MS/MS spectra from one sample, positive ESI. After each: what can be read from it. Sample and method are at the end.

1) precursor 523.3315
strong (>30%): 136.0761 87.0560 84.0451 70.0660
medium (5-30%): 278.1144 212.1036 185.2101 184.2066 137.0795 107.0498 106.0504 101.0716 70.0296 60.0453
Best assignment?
By mass alone: 136.0761 C8H10NO+, 107.0498 C7H7O+, 106.0504 C3H8NO3+, 101.0716 C4H9N2O+, 87.0560 C3H7N2O+, 84.0451 C4H6NO+. Eluted at 816 s.

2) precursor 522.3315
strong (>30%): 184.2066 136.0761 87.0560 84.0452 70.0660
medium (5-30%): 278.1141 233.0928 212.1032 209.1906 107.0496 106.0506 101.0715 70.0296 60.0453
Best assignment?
By mass alone: 136.0761 C8H10NO+, 107.0496 C7H7O+, 106.0506 C3H8NO3+, 101.0715 C4H9N2O+, 87.0560 C3H7N2O+, 84.0452 C4H6NO+. Eluted at 814 s.

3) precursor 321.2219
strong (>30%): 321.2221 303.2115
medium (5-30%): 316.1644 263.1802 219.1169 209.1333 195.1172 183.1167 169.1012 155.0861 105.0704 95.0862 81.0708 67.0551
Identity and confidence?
Ion formula probably C23H29O+. (p = 0.84). Eluted at 818 s.
Annotated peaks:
  m/z 67.0551 C5H7+
  m/z 81.0708 C6H9+
  m/z 95.0862 C7H11+
  m/z 105.0704 C8H9+
  m/z 155.0861 C12H11+
  m/z 169.1012 C13H13+
  m/z 183.1167 C14H15+
  m/z 195.1172 C15H15+
  m/z 209.1333 C16H17+
  m/z 219.1169 C17H15+
  m/z 263.1802 C20H23+ (C3H6O lost)
  m/z 303.2115 C23H27+ (H2O lost)
  m/z 321.2221 C23H29O+ precursor

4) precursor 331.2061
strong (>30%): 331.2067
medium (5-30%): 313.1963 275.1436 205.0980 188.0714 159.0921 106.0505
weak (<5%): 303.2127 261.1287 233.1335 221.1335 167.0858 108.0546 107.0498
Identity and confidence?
Ion formula probably C24H27O+. This scan alone may not settle the call. Eluted at 814 s.

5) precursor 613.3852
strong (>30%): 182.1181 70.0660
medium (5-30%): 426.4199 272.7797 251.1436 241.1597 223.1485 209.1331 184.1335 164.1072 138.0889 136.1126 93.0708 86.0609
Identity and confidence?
By mass alone: 164.1072 C10H14NO+, 136.1126 C9H14N+. Eluted at 811 s.

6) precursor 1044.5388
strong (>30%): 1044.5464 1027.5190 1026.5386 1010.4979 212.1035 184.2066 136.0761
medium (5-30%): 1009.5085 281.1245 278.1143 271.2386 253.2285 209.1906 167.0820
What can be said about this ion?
Likely formula C48H73N11O15 ([M+H]+, ion C48H74N11O15+). (p = 0.75). Eluted at 821 s.
Annotated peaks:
  m/z 136.0761 C8H10NO+
  m/z 167.0820 C8H11N2O2+
  m/z 184.2066 C12H26N+
  m/z 209.1906 C14H25O+
  m/z 212.1035 C9H14N3O3+
  m/z 253.2285 C15H29N2O+
  m/z 271.2386 C15H31N2O2+
  m/z 278.1143 C13H16N3O4+
  m/z 281.1245 C11H21O8+
  m/z 1010.4979 C47H68N11O14+ (CH6O lost)
  m/z 1044.5464 C48H74N11O15+ precursor
Ranked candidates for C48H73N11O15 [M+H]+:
  CCCCCCCCCCCC1CC(=O)NC(CC(=O)O)C(=O)NC(Cc2ccc(O)cc2)C(=O)NC(CC(N)=O)C(=O)NC(CCC(N)=O)C(=O)N2CCCC2C(=O)NC(CC(N)=O)C(=O)NC(CO)C(=O)N1, p=38%
  other, p=62%

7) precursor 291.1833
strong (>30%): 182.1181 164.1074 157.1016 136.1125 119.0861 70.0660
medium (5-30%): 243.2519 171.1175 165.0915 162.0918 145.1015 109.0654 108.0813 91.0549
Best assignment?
By mass alone: 171.1175 C13H15+, 164.1074 C10H14NO+, 157.1016 C12H13+, 145.1015 C11H13+, 136.1125 C9H14N+, 119.0861 C9H11+, 108.0813 C7H10N+, 91.0549 C7H7+. Eluted at 814 s.

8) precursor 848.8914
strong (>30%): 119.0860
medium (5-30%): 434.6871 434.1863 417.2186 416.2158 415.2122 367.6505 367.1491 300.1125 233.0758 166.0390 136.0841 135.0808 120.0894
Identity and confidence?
By mass alone: 135.0808 C9H11O+, 119.0860 C9H11+. Eluted at 823 s.

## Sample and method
Sample origin: Bacillus amyloliquefaciens
Acquired on: Q Exactive
Preparation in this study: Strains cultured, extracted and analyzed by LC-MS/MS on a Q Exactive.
Strain: GZYCT-4
Dataset: Tiny Earth JGI strains Batch 1
Tags: Tiny Earth, JGI, Antibiotic Discovery
